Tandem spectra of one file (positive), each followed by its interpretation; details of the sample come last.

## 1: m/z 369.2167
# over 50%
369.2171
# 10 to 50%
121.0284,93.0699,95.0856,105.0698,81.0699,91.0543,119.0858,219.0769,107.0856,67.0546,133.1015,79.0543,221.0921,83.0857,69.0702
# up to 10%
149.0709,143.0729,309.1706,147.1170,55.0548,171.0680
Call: Tentative formulas, best first: C22H29N2O3+ (score 0.79, explains 96%). Top candidate: [M+H]+ of C22H28N2O3. Assuming C22H29N2O3+: fragment formulas: 221.0921 C11H13N2O3+, 219.0769 C11H11N2O3+, 149.0709 C8H9N2O+, 121.0284 C7H5O2+, 119.0858 C9H11+, 107.0856 C8H11+, 105.0698 C8H9+, 95.0856 C7H11+, 93.0699 C7H9+, 91.0543 C7H7+, 83.0857 C6H11+, 81.0699 C6H9+, 79.0543 C6H7+, 69.0702 C5H9+, 67.0546 C5H7+, 55.0548 C4H7+. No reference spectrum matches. RT 4.9 min.

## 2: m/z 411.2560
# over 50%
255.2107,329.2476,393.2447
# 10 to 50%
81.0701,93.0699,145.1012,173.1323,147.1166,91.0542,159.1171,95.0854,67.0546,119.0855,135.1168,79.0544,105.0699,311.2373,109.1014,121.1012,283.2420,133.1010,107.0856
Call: Precursor loses H2O to 393.2447. Low-mass fragments fit 173.1323 C13H17+, 159.1171 C12H15+, 145.1012 C11H13+, 119.0855 C9H11+, 109.1014 C8H13+, 107.0856 C8H11+, 105.0699 C8H9+, 95.0854 C7H11+, 93.0699 C7H9+, 91.0542 C7H7+, 81.0701 C6H9+, 79.0544 C6H7+, 67.0546 C5H7+. Possible markers: 91.0542 (benzyl or tropylium). No confident formula. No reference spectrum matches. RT 5.0 min.

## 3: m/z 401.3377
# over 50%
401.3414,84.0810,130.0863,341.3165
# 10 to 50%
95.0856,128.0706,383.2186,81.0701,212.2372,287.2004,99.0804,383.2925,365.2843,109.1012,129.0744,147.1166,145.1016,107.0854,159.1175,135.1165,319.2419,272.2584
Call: Tentative composition C22H45N2O4+. Another ion of the same compound would help confirm this. Estimated probability 0.75. RT 5.0 min.
Peaks: 81.0701 = C6H9+; 84.0810 = C5H10N+; 95.0856 = C7H11+; 99.0804 = C6H11O+; 107.0854 = C8H11+; 109.1012 = C8H13+; 128.0706 = C6H10NO2+; 130.0863 = C6H12NO2+; 145.1016 = C11H13+; 159.1175 = C12H15+; 212.2372 = C14H30N+; 272.2584 = C16H34NO2+; 341.3165 = C20H41N2O2+; 401.3414 = C22H45N2O4+ precursor

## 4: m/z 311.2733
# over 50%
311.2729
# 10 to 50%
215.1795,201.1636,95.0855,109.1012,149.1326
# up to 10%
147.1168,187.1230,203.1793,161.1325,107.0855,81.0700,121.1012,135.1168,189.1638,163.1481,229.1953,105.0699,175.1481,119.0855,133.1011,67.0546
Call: Tentative formulas, best first: C23H35+ (score 0.84, explains 95%). Assuming C23H35+: fragment formulas: 229.1953 C17H25+, 215.1795 C16H23+, 203.1793 C15H23+, 201.1636 C15H21+, 189.1638 C14H21+, 175.1481 C13H19+, 163.1481 C12H19+, 161.1325 C12H17+, 149.1326 C11H17+, 119.0855 C9H11+, 109.1012 C8H13+, 107.0855 C8H11+, 105.0699 C8H9+, 95.0855 C7H11+, 81.0700 C6H9+, 67.0546 C5H7+. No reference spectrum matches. RT 5.1 min.

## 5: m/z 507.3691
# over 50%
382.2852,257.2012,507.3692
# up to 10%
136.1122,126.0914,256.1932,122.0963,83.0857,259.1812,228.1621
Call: Low-mass fragments fit 136.1122 C9H14N+, 126.0914 C7H12NO+, 122.0963 C8H12N+. Tentative formulas, best first: C31H47N4O2+ (score 0.32, explains 95%). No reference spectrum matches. RT 5.1 min.

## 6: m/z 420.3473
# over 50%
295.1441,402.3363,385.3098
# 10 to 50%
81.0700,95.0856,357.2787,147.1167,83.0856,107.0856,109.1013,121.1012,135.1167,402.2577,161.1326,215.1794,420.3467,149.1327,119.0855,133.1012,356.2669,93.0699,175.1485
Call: Ion formula C26H46NO3+; adduct and structure open. Estimated probability 0.99. RT 5.1 min.
Peaks: 81.0700 = C6H9+; 83.0856 = C6H11+; 93.0699 = C7H9+; 95.0856 = C7H11+; 107.0856 = C8H11+; 109.1013 = C8H13+; 119.0855 = C9H11+; 149.1327 = C11H17+; 161.1326 = C12H17+; 175.1485 = C13H19+; 215.1794 = C16H23+; 357.2787 = C24H37O2+; 385.3098 = C26H41O2+; 402.3363 = C26H44NO2+; 420.3467 = C26H46NO3+ precursor

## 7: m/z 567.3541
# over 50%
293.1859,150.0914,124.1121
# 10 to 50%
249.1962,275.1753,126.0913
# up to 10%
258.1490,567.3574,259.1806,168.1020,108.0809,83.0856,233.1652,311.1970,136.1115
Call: Low-mass fragments fit 150.0914 C9H12NO+, 126.0913 C7H12NO+, 124.1121 C8H14N+. Tentative formulas, best first: C32H47N4O5+ (score 0.37, explains 97%). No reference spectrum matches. RT 5.2 min.

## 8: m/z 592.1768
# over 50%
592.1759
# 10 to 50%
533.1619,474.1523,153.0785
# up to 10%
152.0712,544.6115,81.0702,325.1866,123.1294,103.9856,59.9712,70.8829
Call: Low-mass fragments fit 152.0712 C8H10NO2+, 81.0702 C6H9+. No confident formula. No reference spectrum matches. RT 5.2 min.

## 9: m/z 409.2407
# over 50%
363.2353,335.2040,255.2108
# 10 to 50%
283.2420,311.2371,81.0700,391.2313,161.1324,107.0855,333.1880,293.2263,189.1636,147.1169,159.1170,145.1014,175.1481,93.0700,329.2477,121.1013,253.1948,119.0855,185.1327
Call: Likely formula C23H36O4S ([M+H]+, ion C23H37O4S+). Estimated probability 0.88. RT 5.3 min.
Peaks: 81.0700 = C6H9+; 93.0700 = C7H9+; 107.0855 = C8H11+; 119.0855 = C9H11+; 145.1014 = C11H13+; 159.1170 = C12H15+; 161.1324 = C12H17+; 175.1481 = C13H19+; 185.1327 = C14H17+; 189.1636 = C14H21+; 253.1948 = C19H25+; 255.2108 = C19H27+; 283.2420 = C21H31+; 293.2263 = C22H29+; 311.2371 = C22H31O+; 329.2477 = C22H33O2+; 333.1880 = C20H29O2S+; 335.2040 = C20H31O2S+; 363.2353 = C22H35O2S+; 391.2313 = C23H35O3S+

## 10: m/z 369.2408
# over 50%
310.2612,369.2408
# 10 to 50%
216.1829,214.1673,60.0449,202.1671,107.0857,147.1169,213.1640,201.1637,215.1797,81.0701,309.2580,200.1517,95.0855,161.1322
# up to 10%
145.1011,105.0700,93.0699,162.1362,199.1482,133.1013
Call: Low-mass fragments fit 161.1322 C12H17+, 145.1011 C11H13+, 107.0857 C8H11+, 105.0700 C8H9+, 95.0855 C7H11+, 93.0699 C7H9+, 81.0701 C6H9+, 60.0449 C2H6NO+. No confident formula. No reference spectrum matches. RT 5.3 min.

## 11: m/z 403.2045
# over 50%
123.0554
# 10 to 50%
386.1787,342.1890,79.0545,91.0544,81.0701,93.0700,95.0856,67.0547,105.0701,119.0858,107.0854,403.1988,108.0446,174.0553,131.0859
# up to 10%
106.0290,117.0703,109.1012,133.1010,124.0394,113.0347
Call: Precursor loses NH3 to 386.1787. Tentative formulas, best first: C22H31N2O3S+ (score 0.75, explains 100%). Top candidate: [M+H]+ of C22H30N2O3S. Assuming C22H31N2O3S+: main product ions: 386.1787 C22H28NO3S+, 342.1890 C21H28NOS+, 174.0553 C10H8NO2+, 131.0859 C10H11+, 124.0394 C6H6NO2+, 123.0554 C6H7N2O+, 119.0858 C9H11+, 117.0703 C9H9+, 113.0347 C4H5N2O2+, 109.1012 C8H13+, 108.0446 C6H6NO+, 107.0854 C8H11+, 106.0290 C6H4NO+, 105.0701 C8H9+, 95.0856 C7H11+, 93.0700 C7H9+, 91.0544 C7H7+, 81.0701 C6H9+, 79.0545 C6H7+, 67.0547 C5H7+. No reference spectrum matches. RT 5.3 min.

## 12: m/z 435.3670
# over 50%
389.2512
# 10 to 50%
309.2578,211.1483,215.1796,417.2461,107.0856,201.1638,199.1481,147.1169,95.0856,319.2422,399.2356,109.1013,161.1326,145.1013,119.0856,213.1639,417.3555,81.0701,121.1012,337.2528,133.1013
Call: Ion formula C27H48NO3+; adduct and structure open. The selected precursor is its M+1 isotope peak. Estimated probability 0.92. RT 5.4 min.

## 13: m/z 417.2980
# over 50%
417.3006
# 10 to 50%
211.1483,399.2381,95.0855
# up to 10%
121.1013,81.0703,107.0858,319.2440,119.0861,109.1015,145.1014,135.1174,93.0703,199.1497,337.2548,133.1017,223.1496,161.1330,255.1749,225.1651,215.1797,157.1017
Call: Low-mass fragments fit 161.1330 C12H17+, 157.1017 C12H13+, 145.1014 C11H13+, 119.0861 C9H11+, 109.1015 C8H13+, 107.0858 C8H11+, 95.0855 C7H11+, 93.0703 C7H9+, 81.0703 C6H9+. No confident formula. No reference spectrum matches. RT 5.4 min.

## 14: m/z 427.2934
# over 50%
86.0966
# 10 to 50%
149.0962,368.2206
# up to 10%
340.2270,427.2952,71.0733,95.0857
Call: Tentative composition C19H44N2O6P+. Another ion of the same compound would help confirm this. Estimated probability 0.71. RT 5.5 min.
Peaks: 86.0966 = C5H12N+; 149.0962 = C10H13O+; 368.2206 = C16H35NO6P+; 427.2952 = C19H44N2O6P+ precursor

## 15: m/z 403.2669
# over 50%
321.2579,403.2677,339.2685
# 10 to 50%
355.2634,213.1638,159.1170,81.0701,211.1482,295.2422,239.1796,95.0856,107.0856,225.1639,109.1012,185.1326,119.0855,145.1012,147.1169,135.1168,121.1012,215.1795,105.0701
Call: Precursor loses CH4S to 355.2634. Tentative formulas, best first: C25H39O2S+ (score 0.89, explains 100%). Assuming C25H39O2S+: assigned ions: 355.2634 C24H35O2+, 339.2685 C24H35O+, 321.2579 C24H33+, 295.2422 C22H31+, 239.1796 C18H23+, 225.1639 C17H21+, 215.1795 C16H23+, 213.1638 C16H21+, 211.1482 C16H19+, 185.1326 C14H17+, 159.1170 C12H15+, 145.1012 C11H13+, 119.0855 C9H11+, 109.1012 C8H13+, 107.0856 C8H11+, 105.0701 C8H9+, 95.0856 C7H11+, 81.0701 C6H9+. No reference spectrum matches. RT 5.5 min.

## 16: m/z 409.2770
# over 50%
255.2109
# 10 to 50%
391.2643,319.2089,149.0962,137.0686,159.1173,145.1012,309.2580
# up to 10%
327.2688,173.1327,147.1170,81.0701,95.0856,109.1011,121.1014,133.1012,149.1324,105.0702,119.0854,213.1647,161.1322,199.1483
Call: Low-mass fragments fit 173.1327 C13H17+, 159.1173 C12H15+, 149.1324 C11H17+, 149.0962 C10H13O+, 145.1012 C11H13+, 119.0854 C9H11+, 109.1011 C8H13+, 105.0702 C8H9+, 95.0856 C7H11+, 81.0701 C6H9+. No confident formula. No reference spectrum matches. RT 5.5 min.

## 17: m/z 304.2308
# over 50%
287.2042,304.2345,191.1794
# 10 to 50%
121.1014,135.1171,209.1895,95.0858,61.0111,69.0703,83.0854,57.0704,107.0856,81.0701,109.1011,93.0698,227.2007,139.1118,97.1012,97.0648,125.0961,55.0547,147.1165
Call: Precursor loses NH3 to 287.2042. Tentative formulas, best first: C16H34NO2S+ (score 0.74, explains 100%). Top candidate: [M+H]+ of C16H33NO2S. Assuming C16H34NO2S+: peaks explained: 287.2042 C16H31O2S+, 227.2007 C14H27O2+, 209.1895 C14H25O+, 191.1794 C14H23+, 139.1118 C9H15O+, 125.0961 C8H13O+, 109.1011 C8H13+, 107.0856 C8H11+, 97.1012 C7H13+, 97.0648 C6H9O+, 95.0858 C7H11+, 93.0698 C7H9+, 83.0854 C6H11+, 81.0701 C6H9+, 69.0703 C5H9+, 61.0111 C2H5S+, 57.0704 C4H9+, 55.0547 C4H7+. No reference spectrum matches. RT 5.5 min.

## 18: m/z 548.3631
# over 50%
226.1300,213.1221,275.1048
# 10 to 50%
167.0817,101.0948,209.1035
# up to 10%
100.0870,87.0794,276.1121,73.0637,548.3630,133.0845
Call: Low-mass fragments fit 167.0817 C8H11N2O2+, 100.0870 C4H10N3+. No confident formula. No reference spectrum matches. RT 5.8 min.

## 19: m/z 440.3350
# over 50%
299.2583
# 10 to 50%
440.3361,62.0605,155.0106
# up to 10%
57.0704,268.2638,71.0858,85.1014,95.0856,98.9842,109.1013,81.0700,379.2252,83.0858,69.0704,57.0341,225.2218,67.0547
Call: Tentative composition C23H47NNaO5+. Another ion of the same compound would help confirm this. Estimated probability 0.54. RT 5.9 min.
Peaks: 57.0704 = C4H9+; 62.0605 = C2H8NO+; 71.0858 = C5H11+; 85.1014 = C6H13+; 95.0856 = C7H11+; 268.2638 = C17H34NO+; 299.2583 = C18H35O3+; 440.3361 = C23H47NNaO5+ precursor

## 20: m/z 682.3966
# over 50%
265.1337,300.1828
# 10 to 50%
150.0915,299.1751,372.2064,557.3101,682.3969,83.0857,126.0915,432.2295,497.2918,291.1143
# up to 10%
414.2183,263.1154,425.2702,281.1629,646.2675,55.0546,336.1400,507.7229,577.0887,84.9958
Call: Tentative composition C40H52N5O5+. Estimated probability 0.77. RT 6.0 min.
Peaks: 55.0546 = C4H7+; 83.0857 = C6H11+; 126.0915 = C7H12NO+; 150.0915 = C9H12NO+; 265.1337 = C17H17N2O+; 299.1751 = C18H23N2O2+; 300.1828 = C16H22N5O+; 372.2064 = C24H26N3O+; 414.2183 = C26H28N3O2+; 497.2918 = C31H37N4O2+; 682.3969 = C40H52N5O5+ precursor

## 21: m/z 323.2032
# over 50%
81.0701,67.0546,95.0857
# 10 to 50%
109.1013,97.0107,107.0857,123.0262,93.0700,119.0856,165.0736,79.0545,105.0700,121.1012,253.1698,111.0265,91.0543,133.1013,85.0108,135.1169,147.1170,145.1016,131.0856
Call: Low-mass fragments fit 145.1016 C11H13+, 131.0856 C10H11+, 119.0856 C9H11+, 109.1013 C8H13+, 107.0857 C8H11+, 105.0700 C8H9+, 95.0857 C7H11+, 93.0700 C7H9+, 91.0543 C7H7+, 81.0701 C6H9+, 79.0545 C6H7+, 67.0546 C5H7+. Possible markers: 91.0543 (benzyl or tropylium). Tentative formulas, best first: C19H31O2S+ (score 0.38, explains 96%). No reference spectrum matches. RT 6.0 min.

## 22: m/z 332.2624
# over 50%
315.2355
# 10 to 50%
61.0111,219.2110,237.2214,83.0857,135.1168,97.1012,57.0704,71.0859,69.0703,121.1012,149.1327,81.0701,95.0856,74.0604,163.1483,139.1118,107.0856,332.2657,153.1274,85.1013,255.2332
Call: Precursor loses NH3 to 315.2355. Low-mass fragments fit 107.0856 C8H11+, 97.1012 C7H13+, 95.0856 C7H11+, 85.1013 C6H13+, 83.0857 C6H11+, 81.0701 C6H9+, 74.0604 C3H8NO+, 71.0859 C5H11+, 69.0703 C5H9+, 57.0704 C4H9+. Tentative formulas, best first: C18H38NO2S+ (score 0.44, explains 100%). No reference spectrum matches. RT 6.1 min.

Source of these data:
Source given for the study: environmental samples
Mass spectrometer: Q Exactive
Preparation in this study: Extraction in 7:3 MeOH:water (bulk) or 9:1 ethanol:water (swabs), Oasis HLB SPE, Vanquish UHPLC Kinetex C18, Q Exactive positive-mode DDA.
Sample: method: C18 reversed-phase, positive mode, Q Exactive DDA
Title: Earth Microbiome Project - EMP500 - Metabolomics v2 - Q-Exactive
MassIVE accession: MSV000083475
